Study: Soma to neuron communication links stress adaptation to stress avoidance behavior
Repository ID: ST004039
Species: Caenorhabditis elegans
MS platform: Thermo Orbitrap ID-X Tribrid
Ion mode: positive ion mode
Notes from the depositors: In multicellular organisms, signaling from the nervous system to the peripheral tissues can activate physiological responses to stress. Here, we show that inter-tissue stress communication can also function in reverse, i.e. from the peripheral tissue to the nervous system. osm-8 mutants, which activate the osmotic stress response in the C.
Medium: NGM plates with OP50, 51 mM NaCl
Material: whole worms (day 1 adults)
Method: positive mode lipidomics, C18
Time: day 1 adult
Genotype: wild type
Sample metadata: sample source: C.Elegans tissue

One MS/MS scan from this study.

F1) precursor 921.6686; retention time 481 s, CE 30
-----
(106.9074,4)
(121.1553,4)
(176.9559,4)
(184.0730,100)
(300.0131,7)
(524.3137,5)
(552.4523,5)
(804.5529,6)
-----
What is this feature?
A weak lead: PC 44:7;O, C52H90NO9P, [M+NH4]+.
Fragment ions: m/z 804.5529 C46H79NO8P+ | m/z 552.4523 C33H63NO3P+ | m/z 524.3137 C28H47NO6P+ | m/z 184.0730 C5H15NO4P+
